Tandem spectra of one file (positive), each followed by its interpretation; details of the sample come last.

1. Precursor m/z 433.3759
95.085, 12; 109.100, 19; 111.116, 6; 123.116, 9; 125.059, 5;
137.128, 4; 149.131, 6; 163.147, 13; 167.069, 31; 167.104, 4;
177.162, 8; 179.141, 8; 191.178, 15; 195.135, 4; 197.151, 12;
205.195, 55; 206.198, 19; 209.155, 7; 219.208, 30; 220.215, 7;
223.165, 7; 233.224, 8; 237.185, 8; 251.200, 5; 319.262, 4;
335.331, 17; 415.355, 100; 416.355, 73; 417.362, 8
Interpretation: Small ions: 163.147 C12H19+, 123.116 C9H15+, 111.116 C8H15+, 95.085 C7H11+. Retention time: 14.8 min.

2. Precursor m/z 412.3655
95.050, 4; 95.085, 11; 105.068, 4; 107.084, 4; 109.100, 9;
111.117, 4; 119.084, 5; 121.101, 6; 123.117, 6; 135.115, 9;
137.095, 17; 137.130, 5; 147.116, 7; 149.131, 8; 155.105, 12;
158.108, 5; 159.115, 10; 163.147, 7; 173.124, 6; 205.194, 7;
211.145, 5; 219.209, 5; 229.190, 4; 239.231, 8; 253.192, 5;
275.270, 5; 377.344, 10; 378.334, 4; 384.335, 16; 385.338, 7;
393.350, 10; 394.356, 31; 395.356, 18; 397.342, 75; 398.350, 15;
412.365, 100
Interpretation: Small ions: 163.147 C12H19+, 147.116 C11H15+, 123.117 C9H15+, 119.084 C9H11+, 109.100 C8H13+, 107.084 C8H11+, 95.085 C7H11+. Retention time: 14.8 min.

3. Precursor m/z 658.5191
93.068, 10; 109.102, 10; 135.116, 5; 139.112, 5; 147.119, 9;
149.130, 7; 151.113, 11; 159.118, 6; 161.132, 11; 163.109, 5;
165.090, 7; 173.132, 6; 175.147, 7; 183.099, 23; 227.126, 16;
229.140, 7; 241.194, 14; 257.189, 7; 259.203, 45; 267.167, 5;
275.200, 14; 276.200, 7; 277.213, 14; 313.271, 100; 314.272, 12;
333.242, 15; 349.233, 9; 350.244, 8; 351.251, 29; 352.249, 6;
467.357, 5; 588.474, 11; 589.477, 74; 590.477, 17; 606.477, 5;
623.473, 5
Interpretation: Ion formula probably C37H72NO8+. This spectrum alone may not be enough to confirm it. Retention time: 14.8 min.
Peak formulas, by exact mass: 93.068 C7H9+; 135.116 C10H15+; 161.132 C12H17+; 165.090 C10H13O2+; 173.132 C13H17+; 175.147 C13H19+; 227.126 C12H19O4+; 241.194 C18H25+; 257.189 C18H25O+; 259.203 C18H27O+; 275.200 C18H27O2+; 313.271 C19H37O3+; 333.242 C24H31N+•; 350.244 C24H32NO+; 351.251 C21H35O4+; 590.477 C36H64NO5+

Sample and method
Sample origin: Euphorbia abdelkuri
Mass spectrometer: maXis
Preparation in this study: Frozen whole plants ground, extracted with ethyl acetate then acetonitrile under sonication, redissolved at 10 mg/ml in methanol/acetonitrile 3:7 with ammonium formate; qTOF maXis II, ESI positive, reverse phase C18.
Run details: extract: ethyl acetate then acetonitrile; material: whole plant, pooled specimens; method: LC-MS/MS reverse phase C18, ESI positive, qTOF maXis II; setting: botanical garden greenhouse
Data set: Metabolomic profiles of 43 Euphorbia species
